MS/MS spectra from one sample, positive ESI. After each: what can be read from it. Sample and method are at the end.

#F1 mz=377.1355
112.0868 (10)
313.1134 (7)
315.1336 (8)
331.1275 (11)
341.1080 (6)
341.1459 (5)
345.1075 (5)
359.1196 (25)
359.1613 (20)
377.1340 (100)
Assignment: Small ions: 112.0868 C5H10N3+. tR 140 s.

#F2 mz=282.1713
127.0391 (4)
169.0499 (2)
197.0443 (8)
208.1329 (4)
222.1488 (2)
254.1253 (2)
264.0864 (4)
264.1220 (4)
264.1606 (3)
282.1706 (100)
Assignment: Likely formula C15H23NO4 ([M+H]+, ion C15H24NO4+). tR 140 s.

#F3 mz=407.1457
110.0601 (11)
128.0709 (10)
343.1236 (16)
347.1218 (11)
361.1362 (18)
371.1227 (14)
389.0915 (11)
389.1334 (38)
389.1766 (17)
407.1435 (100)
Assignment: Tentative composition C19H23N2O8+. A better scan would help confirm this. tR 141 s.

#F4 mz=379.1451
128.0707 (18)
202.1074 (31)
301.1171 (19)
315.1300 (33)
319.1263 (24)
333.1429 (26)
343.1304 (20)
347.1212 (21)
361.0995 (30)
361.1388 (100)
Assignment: Precursor loses CH2O2 + H2O to 315.1300. Small ions: 128.0707 C6H10NO2+. tR 141 s.

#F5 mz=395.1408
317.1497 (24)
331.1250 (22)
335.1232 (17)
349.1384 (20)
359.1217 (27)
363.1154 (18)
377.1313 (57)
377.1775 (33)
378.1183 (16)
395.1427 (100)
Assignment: Precursor loses H2O to 377.1313, CH4O to 363.1154, CH2O2 + H2O to 331.1250. tR 142 s.

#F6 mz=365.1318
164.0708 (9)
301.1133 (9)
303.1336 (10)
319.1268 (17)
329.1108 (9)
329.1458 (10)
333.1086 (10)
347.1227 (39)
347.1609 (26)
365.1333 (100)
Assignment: Tentative composition C15H22N2NaO7+. Another ion of the same compound would help confirm this. tR 143 s.

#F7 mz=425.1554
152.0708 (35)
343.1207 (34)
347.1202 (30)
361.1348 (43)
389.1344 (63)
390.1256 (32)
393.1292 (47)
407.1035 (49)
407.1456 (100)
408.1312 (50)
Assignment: Precursor loses H2O to 407.1456, CH4O to 393.1292, 2 H2O to 389.1344. Small ions: 152.0708 C8H10NO2+. tR 143 s.

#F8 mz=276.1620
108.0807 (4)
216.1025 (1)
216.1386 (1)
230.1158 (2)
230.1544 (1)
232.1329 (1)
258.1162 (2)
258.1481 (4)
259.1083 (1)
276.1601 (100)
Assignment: Unknown. tR 143 s.

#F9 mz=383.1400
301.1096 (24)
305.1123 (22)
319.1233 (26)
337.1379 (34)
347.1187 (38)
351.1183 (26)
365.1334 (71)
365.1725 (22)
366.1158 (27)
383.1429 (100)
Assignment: Likely calcium adduct ion: CaC12H29N3O6S+. tR 144 s.

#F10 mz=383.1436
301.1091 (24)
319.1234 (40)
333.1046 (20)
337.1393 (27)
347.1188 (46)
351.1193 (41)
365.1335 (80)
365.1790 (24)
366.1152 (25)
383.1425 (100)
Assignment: Precursor loses H2O to 365.1335, CH2O2 to 337.1393. tR 144 s.

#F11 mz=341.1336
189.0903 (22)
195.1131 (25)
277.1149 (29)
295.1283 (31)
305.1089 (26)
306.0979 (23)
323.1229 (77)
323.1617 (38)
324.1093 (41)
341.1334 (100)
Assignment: Reads as metal adduct ion. tR 144 s.

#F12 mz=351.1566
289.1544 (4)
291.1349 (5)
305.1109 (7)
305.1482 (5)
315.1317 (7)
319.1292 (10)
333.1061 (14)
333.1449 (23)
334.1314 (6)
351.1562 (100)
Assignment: Tentative composition C17H23N2O6+. tR 145 s.

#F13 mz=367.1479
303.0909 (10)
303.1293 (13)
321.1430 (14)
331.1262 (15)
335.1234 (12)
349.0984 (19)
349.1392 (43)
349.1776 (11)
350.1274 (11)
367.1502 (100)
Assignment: Precursor loses 2 H2O to 331.1262, CH2O2 to 321.1430. tR 145 s.

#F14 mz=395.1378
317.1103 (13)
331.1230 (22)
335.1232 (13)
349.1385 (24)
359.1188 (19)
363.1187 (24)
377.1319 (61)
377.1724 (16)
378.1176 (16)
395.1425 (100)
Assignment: Precursor loses CH2O2 + H2O to 331.1230. tR 146 s.

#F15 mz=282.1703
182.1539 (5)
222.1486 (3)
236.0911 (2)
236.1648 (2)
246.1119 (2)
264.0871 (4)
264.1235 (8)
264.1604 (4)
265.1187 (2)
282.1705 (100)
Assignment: Likely formula C15H23NO4 ([M+H]+, ion C15H24NO4+). tR 146 s.

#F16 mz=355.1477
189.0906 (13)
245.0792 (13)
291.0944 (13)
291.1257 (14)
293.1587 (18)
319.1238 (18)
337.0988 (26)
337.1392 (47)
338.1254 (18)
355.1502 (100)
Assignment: Not annotated. tR 147 s.

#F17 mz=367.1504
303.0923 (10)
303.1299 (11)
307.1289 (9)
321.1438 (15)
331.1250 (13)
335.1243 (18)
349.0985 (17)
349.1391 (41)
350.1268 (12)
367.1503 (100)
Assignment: Tentative composition C17H23N2O7+. tR 147 s.

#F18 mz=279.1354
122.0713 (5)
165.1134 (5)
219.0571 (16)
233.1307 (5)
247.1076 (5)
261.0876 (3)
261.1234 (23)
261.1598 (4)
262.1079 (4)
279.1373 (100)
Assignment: Precursor loses NH3 to 262.1079, CH2O2 to 233.1307. Small ions: 165.1134 C8H13N4+, 122.0713 C6H8N3+. tR 148 s.

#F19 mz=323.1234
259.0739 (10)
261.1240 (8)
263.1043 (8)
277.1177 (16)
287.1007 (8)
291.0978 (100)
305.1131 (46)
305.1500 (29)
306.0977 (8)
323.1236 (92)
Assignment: Tentative composition C15H19N2O6+. tR 148 s.

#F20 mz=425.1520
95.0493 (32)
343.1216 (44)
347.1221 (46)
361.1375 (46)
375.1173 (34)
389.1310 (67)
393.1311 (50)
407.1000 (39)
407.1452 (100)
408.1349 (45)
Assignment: Precursor loses 2 H2O to 389.1310. Small ions: 95.0493 C6H7O+. tR 148 s.

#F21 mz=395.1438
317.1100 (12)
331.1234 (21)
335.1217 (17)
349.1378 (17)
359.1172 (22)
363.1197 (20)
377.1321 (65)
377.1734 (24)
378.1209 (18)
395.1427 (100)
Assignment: Tentative composition C18H23N2O8+. A better scan would help confirm this. tR 148 s.

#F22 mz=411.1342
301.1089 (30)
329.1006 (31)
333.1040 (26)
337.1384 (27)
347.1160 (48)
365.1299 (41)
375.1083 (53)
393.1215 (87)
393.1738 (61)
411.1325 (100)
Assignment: Precursor loses CH2O2 to 365.1299. tR 148 s.

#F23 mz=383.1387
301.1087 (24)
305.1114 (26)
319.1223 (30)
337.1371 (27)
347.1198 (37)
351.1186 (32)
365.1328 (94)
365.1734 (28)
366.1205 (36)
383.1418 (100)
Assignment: Likely calcium adduct ion: CaC12H29N3O6S+. tR 149 s.

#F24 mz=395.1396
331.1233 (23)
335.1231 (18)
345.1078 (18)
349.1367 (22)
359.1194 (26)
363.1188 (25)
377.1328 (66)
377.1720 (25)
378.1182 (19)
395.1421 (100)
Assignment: Likely calcium adduct ion: CaC13H29N3O6S+. tR 149 s.

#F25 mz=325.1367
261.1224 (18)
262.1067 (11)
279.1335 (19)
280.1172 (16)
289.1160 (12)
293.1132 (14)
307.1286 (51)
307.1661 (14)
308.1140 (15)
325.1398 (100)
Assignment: Precursor loses 2 H2O to 289.1160. tR 150 s.

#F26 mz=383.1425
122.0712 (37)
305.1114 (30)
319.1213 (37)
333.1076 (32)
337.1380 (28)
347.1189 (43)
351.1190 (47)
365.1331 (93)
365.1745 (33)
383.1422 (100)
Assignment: Precursor loses H2O to 365.1331, CH2O2 to 337.1380. Small ions: 122.0712 C6H8N3+. tR 150 s.

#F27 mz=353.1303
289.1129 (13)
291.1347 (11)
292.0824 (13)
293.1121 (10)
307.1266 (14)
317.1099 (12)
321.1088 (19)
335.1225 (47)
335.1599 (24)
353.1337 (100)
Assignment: Reads as metal adduct ion. tR 150 s.

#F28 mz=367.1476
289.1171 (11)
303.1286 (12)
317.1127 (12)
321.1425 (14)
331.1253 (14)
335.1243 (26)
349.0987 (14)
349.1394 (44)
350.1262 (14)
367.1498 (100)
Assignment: Precursor loses CH2O2 to 321.1425. tR 151 s.

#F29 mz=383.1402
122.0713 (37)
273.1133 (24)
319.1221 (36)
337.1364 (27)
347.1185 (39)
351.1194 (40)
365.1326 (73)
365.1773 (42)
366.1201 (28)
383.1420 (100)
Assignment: Likely calcium adduct ion: CaC12H29N3O6S+. A better scan would help confirm this. tR 151 s.

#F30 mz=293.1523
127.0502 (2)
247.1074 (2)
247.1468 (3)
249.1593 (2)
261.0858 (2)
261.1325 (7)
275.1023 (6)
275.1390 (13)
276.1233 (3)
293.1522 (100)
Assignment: Precursor loses CH2O2 to 247.1468. tR 152 s.

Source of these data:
Source given for the study: environmental samples
Acquired on: Q Exactive
Study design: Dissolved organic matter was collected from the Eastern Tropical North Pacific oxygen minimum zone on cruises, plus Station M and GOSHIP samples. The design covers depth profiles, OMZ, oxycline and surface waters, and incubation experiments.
Extract: solid phase extraction (PPL), methanol
Material: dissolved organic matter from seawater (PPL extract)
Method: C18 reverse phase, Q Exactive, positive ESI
Title: Lab ETNP 2017 and 2018
